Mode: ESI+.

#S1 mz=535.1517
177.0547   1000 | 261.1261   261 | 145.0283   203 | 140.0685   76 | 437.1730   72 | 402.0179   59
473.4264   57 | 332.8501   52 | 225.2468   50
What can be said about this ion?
Candidate ion formulas, none certain: C26H28N2NaO7S+ (80% of fragment height). Eluted at 2.7 min.

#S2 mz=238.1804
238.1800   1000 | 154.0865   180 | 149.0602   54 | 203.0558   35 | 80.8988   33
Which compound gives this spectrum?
Likely formula C14H23NO2 ([M+H]+, ion C14H24NO2+). Eluted at 3.0 min.
Peak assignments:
154.0865 C8H12NO2+ loss of C6H12
238.1800 C14H24NO2+ (precursor)

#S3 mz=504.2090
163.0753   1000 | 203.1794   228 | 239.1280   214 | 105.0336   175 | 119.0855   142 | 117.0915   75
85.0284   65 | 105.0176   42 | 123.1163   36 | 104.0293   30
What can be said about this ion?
Candidate ion formulas, none certain: C22H34NO12+ (96% of fragment height); C23H38NO7S2+ (100% of fragment height). The first would be C22H30O12 as [M+NH4]+. Under C22H34NO12+: assigned ions: 239.1280 C13H19O4+, 203.1794 C15H23+, 163.0753 C10H11O2+, 119.0855 C9H11+, 117.0915 C6H13O2+, 105.0336 C7H5O+, 105.0176 C3H5O4+, 85.0284 C4H5O2+. Eluted at 3.3 min.

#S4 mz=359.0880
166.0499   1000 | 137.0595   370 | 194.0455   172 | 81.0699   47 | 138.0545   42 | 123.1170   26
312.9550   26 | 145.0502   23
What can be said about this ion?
Candidate ion formulas, none certain: C17H15N2O7+ (95% of fragment height). Eluted at 3.6 min.

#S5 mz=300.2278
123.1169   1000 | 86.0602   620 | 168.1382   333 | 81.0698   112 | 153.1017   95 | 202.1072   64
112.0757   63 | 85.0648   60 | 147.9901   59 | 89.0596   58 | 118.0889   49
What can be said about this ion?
Candidate ion formulas, none certain: C15H30N3O3+ (89% of fragment height). The first would be C15H29N3O3 as [M+H]+. Under C15H30N3O3+: assigned ions: 168.1382 C10H18NO+, 153.1017 C8H13N2O+, 123.1169 C9H15+, 112.0757 C6H10NO+, 86.0602 C4H8NO+, 85.0648 C5H9O+, 81.0698 C6H9+. Eluted at 3.6 min.

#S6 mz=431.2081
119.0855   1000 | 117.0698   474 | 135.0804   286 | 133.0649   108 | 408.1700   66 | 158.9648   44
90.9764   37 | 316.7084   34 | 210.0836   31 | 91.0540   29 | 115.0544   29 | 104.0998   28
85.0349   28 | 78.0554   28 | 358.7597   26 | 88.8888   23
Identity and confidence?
Best ion formula, uncertain: C24H31O7+. Eluted at 4.0 min.
Peak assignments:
117.0698 C9H9+
119.0855 C9H11+
133.0649 C9H9O+
135.0804 C9H11O+

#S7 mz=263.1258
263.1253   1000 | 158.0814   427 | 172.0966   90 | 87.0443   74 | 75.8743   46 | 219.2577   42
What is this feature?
Low-mass fragments fit 158.0814 C7H12NO3+, 87.0443 C4H7O2+. Eluted at 4.2 min.

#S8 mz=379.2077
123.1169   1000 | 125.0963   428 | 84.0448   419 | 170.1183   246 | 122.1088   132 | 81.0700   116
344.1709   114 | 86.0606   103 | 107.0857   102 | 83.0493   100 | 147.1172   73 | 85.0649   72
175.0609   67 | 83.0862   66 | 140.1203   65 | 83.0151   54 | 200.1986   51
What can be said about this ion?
Best ion formula, uncertain: C16H31N2O8+. Eluted at 4.3 min.
Peak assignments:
81.0700 C6H9+
83.0493 C5H7O+
83.0862 C6H11+
84.0448 C4H6NO+
85.0649 C5H9O+
86.0606 C4H8NO+
107.0857 C8H11+
123.1169 C9H15+
125.0963 C8H13O+
147.1172 C11H15+
170.1183 C9H16NO2+
175.0609 C7H11O5+
344.1709 C16H26NO7+ loss of H2O + NH3

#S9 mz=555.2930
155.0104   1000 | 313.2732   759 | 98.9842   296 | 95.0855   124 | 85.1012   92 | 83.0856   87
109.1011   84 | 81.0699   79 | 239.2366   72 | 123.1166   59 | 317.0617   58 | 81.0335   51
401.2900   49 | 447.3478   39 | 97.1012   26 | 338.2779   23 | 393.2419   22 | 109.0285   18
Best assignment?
Likely the lipid LPI 16:0 (C25H49O12P, [M+H-H2O]+). Eluted at 5.1 min.
Peak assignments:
81.0335 C5H5O+
81.0699 C6H9+
83.0856 C6H11+
85.1012 C6H13+
95.0855 C7H11+
98.9842 H4O4P+
109.1011 C8H13+
123.1166 C9H15+
155.0104 C3H8O5P+
239.2366 C16H31O+
313.2732 C19H37O3+
317.0617 C9H18O10P+
401.2900 C22H41O6+

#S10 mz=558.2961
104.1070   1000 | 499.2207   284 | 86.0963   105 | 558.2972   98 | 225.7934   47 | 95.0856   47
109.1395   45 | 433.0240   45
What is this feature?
A weak lead: LPC 18:2, C26H50NO7P, [M+K]+. Eluted at 5.1 min.
Peak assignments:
86.0963 C5H12N+
95.0856 C7H11+
104.1070 C5H14NO+
499.2207 C23H41KO7P+ loss of C3H9N
558.2972 C26H50KNO7P+ (precursor)

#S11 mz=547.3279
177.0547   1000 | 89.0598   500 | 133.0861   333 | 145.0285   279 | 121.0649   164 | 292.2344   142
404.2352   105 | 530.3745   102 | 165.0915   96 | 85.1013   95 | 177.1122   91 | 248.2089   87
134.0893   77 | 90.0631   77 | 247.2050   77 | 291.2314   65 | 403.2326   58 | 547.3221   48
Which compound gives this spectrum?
Low-mass fragments fit 133.0861 C6H13O3+, 121.0649 C8H9O+, 89.0598 C4H9O2+, 85.1013 C6H13+. Often a marker: 133.0861 (polyethylene glycol unit), 89.0598 (polyethylene glycol unit); isomers are possible. Eluted at 5.4 min.

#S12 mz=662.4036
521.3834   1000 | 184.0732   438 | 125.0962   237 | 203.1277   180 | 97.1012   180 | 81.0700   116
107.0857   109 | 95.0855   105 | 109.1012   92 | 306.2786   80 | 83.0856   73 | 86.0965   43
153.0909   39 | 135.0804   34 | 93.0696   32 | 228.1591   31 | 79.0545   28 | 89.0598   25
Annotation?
Best ion formula, uncertain: C33H61NO10P+. Eluted at 5.5 min.
Peak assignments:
81.0700 C6H9+
83.0856 C6H11+
86.0965 C5H12N+
95.0855 C7H11+
97.1012 C7H13+
107.0857 C8H11+
109.1012 C8H13+
125.0962 C8H13O+
184.0732 C5H15NO4P+
203.1277 C10H19O4+
306.2786 C20H36NO+
521.3834 C31H53O6+

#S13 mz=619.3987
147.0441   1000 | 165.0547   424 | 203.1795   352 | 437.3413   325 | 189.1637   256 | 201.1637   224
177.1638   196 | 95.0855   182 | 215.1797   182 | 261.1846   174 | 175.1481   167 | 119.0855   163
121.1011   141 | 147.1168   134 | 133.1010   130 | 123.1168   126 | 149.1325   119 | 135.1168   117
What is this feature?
[M+H]+ of C39H54O6; a weak lead is 3-O-cis-Coumaroylmaslinic acid, CC1(C)CCC2(C(=O)O)CCC3(C)C(=CCC4C5(C)CC(O)C(OC(=O)C=Cc6ccc(O)cc6)C(C)(C)C5CCC43C)C2C1 or something close to it. Eluted at 5.5 min.
Peak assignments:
95.0855 C7H11+
119.0855 C9H11+
121.1011 C9H13+
123.1168 C9H15+
133.1010 C10H13+
135.1168 C10H15+
147.0441 C9H7O2+
147.1168 C11H15+
149.1325 C11H17+
165.0547 C9H9O3+
175.1481 C13H19+
177.1638 C13H21+
189.1637 C14H21+
201.1637 C15H21+
203.1795 C15H23+
215.1797 C16H23+
261.1846 C17H25O2+
437.3413 C30H45O2+
Chance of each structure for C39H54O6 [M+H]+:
0.17 3-O-cis-Coumaroylmaslinic acid, CC1(C)CCC2(C(=O)O)CCC3(C)C(=CCC4C5(C)CC(O)C(OC(=O)C=Cc6ccc(O)cc6)C(C)(C)C5CCC43C)C2C1
0.09 CC1CCC2(C(=O)O)CCC3(C)C(=CCC4C5(C)CC(O)C(OC(=O)C=Cc6ccc(O)cc6)C(C)(C)C5CCC43C)C2C1C
0.74 other

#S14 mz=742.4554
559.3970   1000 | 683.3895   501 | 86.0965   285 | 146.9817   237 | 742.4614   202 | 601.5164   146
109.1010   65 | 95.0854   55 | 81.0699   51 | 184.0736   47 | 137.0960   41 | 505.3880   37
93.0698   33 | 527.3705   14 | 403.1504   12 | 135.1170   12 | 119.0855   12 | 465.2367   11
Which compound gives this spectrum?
Low-mass fragments fit 109.1010 C8H13+, 95.0854 C7H11+, 86.0965 C5H12N+, 81.0699 C6H9+. Eluted at 5.6 min.

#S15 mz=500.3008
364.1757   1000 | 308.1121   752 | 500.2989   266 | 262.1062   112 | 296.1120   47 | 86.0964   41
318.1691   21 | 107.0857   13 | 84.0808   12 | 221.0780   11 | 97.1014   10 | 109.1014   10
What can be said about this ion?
Candidate ion formulas, none certain: C29H42NO6+ (97% of fragment height). Under C29H42NO6+: fragment formulas: 364.1757 C19H26NO6+, 308.1121 C15H18NO6+, 296.1120 C14H18NO6+, 262.1062 C14H16NO4+, 86.0964 C5H12N+. Eluted at 5.8 min.

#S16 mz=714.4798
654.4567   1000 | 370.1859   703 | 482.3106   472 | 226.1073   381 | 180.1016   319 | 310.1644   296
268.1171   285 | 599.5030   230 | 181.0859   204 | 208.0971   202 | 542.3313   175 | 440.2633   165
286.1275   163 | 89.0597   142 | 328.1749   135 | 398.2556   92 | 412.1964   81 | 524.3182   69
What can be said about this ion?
Losses from the precursor: C2H4O2 to 654.4567. Candidate ion formulas, none certain: C38H68NO11+ (95% of fragment height). Under C38H68NO11+: fragment formulas: 654.4567 C36H64NO9+, 542.3313 C28H48NO9+, 482.3106 C26H44NO7+, 440.2633 C23H38NO7+, 412.1964 C20H30NO8+, 398.2556 C21H36NO6+, 370.1859 C18H28NO7+, 328.1749 C16H26NO6+, 310.1644 C16H24NO5+, 286.1275 C13H20NO6+, 268.1171 C13H18NO5+, 226.1073 C11H16NO4+, 208.0971 C11H14NO3+, 181.0859 C10H13O3+, 180.1016 C10H14NO2+. Eluted at 5.8 min.

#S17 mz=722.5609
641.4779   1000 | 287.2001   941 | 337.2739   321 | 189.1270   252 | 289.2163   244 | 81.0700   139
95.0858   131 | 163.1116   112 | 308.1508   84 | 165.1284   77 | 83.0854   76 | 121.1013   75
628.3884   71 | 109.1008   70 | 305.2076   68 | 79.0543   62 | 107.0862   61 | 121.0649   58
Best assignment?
Low-mass fragments fit 121.1013 C9H13+, 121.0649 C8H9O+, 109.1008 C8H13+, 107.0862 C8H11+, 95.0858 C7H11+, 83.0854 C6H11+, 81.0700 C6H9+, 79.0543 C6H7+. Eluted at 6.4 min.

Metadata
Organism: Zea mays, Bacillus subtilis
Instrument: Q-Exactive
Preparation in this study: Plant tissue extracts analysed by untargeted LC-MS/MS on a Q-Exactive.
Material: root
Time: time point T4
Dataset: Corn Time Laps II
Repository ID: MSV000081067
